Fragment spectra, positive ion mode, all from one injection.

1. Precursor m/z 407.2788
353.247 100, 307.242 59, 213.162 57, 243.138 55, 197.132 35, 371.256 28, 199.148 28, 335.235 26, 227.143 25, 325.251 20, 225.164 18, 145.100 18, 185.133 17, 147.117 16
Ion formula C24H39O5+; adduct and structure open. Likely class: Steroids and steroid derivatives. A better scan would help confirm this. Retention time: 4.9 min.
Assigned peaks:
- 147.117 = C11H15+
- 185.133 = C14H17+
- 197.132 = C15H17+
- 199.148 = C15H19+
- 307.242 = C23H31+
- 353.247 = C24H33O2+

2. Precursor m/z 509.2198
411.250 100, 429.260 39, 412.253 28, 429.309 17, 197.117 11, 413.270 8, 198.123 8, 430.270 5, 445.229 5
Likely formula C24H38O8S ([M+Na]+, ion C24H38NaO8S+). A better scan would help confirm this. Retention time: 4.6 min.
Assigned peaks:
- 197.117 = C11H17O3+
- 411.250 = C24H36NaO4+
- 429.260 = C24H38NaO5+

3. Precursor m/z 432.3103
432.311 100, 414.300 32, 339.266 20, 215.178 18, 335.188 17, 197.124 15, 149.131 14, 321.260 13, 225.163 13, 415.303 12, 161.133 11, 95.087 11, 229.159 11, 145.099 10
Ion formula C26H42NO4+; adduct and structure open. Retention time: 5.4 min.

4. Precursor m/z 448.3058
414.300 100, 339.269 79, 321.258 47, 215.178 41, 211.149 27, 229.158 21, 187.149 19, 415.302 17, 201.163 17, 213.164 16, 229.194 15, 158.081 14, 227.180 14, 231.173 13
Ion formula C26H42NO5+; adduct and structure open. Likely class: Steroids and steroid derivatives. Retention time: 5.4 min.
Assigned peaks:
- 158.081 = C7H12NO3+
- 201.163 = C15H21+
- 211.149 = C16H19+
- 213.164 = C16H21+
- 227.180 = C17H23+
- 229.158 = C16H21O+
- 231.173 = C16H23O+
- 321.258 = C24H33+
- 339.269 = C24H35O+

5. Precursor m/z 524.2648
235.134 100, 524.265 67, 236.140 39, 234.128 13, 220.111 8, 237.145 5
Tentative composition C30H38NO7+. A better scan would help confirm this. Retention time: 5.3 min.
Assigned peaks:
- 234.128 = C17H16N+
- 235.134 = C14H19O3+
- 524.265 = precursor
Chance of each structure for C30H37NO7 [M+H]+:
- COC1=CCC2(C)C3(C)c4[nH]c5ccccc5c4CC3CCC2(O)C12CC(=O)C(O)(C(C)(C)OC(C)=O)O2 0.29
- other 0.71

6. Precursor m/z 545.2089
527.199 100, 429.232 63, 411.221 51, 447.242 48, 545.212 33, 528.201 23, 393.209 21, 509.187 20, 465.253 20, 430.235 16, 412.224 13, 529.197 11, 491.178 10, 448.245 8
Losses from the precursor: H2O to 527.199, 3 H2O to 491.178, SO3 to 465.253. No confident formula. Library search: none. Retention time: 4.6 min.

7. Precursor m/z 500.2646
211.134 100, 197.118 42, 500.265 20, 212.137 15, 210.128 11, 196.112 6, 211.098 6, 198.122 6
Tentative composition C31H35N2O4+. The selected precursor is its M+1 isotope peak. Retention time: 4.7 min.

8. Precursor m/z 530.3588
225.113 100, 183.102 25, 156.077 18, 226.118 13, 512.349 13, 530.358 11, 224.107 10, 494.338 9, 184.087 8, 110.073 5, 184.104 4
Ion formula C30H48N3O5+; adduct and structure open. Retention time: 4.7 min.

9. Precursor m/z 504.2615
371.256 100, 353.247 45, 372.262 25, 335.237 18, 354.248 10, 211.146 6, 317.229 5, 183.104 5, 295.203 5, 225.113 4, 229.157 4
Likely formula C24H38O8S ([M+NH4]+, ion C24H42NO8S+). Much of the strong signal is not assigned to this ion. Retention time: 4.5 min.

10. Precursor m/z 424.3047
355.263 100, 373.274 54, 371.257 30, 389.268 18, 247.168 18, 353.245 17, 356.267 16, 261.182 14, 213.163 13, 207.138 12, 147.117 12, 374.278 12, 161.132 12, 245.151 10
Tentative composition C24H42NO5+. Retention time: 5.2 min.

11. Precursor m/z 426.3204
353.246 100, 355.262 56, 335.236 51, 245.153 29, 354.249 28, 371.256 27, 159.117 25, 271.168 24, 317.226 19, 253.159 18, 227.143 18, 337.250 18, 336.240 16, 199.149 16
Ion formula C24H44NO5+; adduct and structure open. A better scan would help confirm this. Much of the strong signal is not assigned to this ion. Retention time: 4.9 min.

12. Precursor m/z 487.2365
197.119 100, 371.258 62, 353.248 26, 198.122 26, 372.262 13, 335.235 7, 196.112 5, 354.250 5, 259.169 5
Tentative composition C24H39O8S+. A better scan would help confirm this. Retention time: 4.5 min.

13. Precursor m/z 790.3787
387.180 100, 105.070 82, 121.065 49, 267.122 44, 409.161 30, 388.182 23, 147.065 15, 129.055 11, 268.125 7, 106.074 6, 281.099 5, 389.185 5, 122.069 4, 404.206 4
Tentative composition C44H56NO12+. This ion alone may not settle the call. Retention time: 5.3 min.
Assigned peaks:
- 105.070 = C8H9+
- 121.065 = C8H9O+
- 129.055 = C6H9O3+
- 147.065 = C6H11O4+
- 267.122 = C14H19O5+
- 387.180 = C22H27O6+
- 404.206 = C22H30NO6+

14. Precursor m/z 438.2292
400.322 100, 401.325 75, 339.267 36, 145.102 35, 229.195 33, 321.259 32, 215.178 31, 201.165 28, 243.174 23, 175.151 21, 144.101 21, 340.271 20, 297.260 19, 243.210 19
No confident formula. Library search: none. Retention time: 5.3 min.

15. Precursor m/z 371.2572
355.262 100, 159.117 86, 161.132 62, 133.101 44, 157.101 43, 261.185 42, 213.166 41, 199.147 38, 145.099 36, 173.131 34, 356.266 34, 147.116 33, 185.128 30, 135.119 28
Ion formula C24H35O3+; adduct and structure open. Retention time: 5.0 min.

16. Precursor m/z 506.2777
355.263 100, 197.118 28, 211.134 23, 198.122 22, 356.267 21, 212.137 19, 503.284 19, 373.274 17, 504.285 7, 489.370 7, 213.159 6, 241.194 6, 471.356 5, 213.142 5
Ion formula C24H44NO8S+; adduct and structure open. A better scan would help confirm this. Retention time: 4.7 min.

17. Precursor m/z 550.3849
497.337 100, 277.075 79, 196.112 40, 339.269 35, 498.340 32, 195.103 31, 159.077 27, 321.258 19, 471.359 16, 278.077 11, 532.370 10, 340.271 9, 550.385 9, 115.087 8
[M+H]+ of C30H51N3O6; probably Citrulline-DCA, CC(CCC(=O)NC(CCCNC(N)=O)C(=O)O)C1CCC2C3CCC4CC(O)CCC4(C)C3CC(O)C12C or a near isomer. Likely class: Steroids and steroid derivatives. Retention time: 5.1 min.
Assigned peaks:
- 115.087 = C5H11N2O+
- 159.077 = C6H11N2O3+
- 196.112 = C14H14N+
- 339.269 = C24H35O+
- 471.359 = C29H47N2O3+
- 497.337 = C30H45N2O4+
- 550.385 = precursor

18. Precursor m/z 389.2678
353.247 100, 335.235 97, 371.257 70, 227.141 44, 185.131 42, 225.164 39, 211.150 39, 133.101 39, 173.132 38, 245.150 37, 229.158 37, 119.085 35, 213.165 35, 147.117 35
Ion formula C24H37O4+; adduct and structure open. Retention time: 4.9 min.

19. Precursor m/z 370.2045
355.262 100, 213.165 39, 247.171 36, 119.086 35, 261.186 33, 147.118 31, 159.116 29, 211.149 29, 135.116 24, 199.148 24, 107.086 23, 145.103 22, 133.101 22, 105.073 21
Small ions: 133.101 C10H13+, 119.086 C9H11+, 107.086 C8H11+. No confident formula. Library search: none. Retention time: 5.2 min.

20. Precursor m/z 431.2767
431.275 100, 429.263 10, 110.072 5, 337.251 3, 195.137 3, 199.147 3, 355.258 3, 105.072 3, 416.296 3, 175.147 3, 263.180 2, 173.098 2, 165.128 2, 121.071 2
Tentative composition C24H40NaO5+. Retention time: 5.0 min.

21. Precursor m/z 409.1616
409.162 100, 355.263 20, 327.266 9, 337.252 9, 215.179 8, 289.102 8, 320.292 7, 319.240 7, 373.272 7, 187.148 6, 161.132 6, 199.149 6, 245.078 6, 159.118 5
Tentative composition C22H26NaO6+. A better scan would help confirm this. Retention time: 5.5 min.

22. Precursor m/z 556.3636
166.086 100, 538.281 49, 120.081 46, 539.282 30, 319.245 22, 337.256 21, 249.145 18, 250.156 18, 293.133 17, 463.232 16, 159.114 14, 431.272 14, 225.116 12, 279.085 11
[M+H]+ of C33H49NO6; probably Phe-CA, CC(CCC(=O)NC(Cc1ccccc1)C(=O)O)C1CCC2C3C(O)CC4CC(O)CCC4(C)C3CC(O)C12C or a near isomer. Retention time: 5.2 min.

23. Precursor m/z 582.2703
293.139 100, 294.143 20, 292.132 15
Ranked ion formulas (unconfirmed): C27H45NNaO9S+ (score 0.55, explains 100%). Top candidate: [M+Na]+ of C27H45NO9S. Assuming C27H45NNaO9S+: assigned ions: 293.139 C16H21O5+, 292.132 C19H18NO2+. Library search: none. Retention time: 5.1 min.

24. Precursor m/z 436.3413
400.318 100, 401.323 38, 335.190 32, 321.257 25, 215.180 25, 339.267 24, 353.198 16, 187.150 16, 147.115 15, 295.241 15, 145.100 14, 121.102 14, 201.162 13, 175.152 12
Ion formula C26H46NO4+; adduct and structure open. A better scan would help confirm this. Retention time: 5.4 min.

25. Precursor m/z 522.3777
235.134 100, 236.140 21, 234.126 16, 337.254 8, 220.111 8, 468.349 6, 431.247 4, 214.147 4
Tentative composition C30H52NO6+. Retention time: 5.5 min.

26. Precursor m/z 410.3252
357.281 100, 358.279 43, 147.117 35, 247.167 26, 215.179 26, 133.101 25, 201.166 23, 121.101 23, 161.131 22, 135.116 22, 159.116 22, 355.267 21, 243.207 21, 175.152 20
Tentative composition C24H44NO4+. Retention time: 5.6 min.

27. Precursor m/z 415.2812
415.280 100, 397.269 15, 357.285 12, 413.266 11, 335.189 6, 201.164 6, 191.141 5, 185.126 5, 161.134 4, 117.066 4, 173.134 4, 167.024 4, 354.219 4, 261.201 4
Tentative composition C24H40NaO4+. Retention time: 5.6 min.

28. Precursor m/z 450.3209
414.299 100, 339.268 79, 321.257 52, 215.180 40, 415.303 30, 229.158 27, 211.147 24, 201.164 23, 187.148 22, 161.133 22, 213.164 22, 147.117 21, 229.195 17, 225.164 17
Likely Glycoursodeoxycholic acid, CC(CCC(=O)NCC(=O)O)C1CCC2C3C(O)CC4CC(O)CCC4(C)C3CCC12C (C26H43NO5, [M+H]+). Retention time: 5.4 min.
Assigned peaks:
- 147.117 = C11H15+
- 161.133 = C12H17+
- 187.148 = C14H19+
- 201.164 = C15H21+
- 211.147 = C16H19+
- 213.164 = C16H21+
- 215.180 = C16H23+
- 225.164 = C17H21+
- 229.195 = C17H25+
- 321.257 = C24H33+
- 339.268 = C24H35O+
- 414.299 = C26H40NO3+
Chance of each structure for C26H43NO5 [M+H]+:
- Glycoursodeoxycholic acid, CC(CCC(=O)NCC(=O)O)C1CCC2C3C(O)CC4CC(O)CCC4(C)C3CCC12C 0.82
- glycodeoxycholic acid, CC(CCC(=O)NCC(=O)O)C1CCC2C3CCC4CC(O)CCC4(C)C3CC(O)C12C 0.03
- other 0.15

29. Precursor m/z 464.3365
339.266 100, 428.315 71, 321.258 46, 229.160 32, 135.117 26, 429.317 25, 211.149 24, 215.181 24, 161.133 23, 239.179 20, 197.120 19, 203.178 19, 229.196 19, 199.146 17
Ion formula C27H46NO5+; adduct and structure open. Retention time: 5.6 min.

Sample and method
Source: Mus musculus
MS platform: impact
Method: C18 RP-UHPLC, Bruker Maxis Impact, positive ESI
Health: healthy
Extract: methanol-water (1:1)
Material: caecum tissue
Data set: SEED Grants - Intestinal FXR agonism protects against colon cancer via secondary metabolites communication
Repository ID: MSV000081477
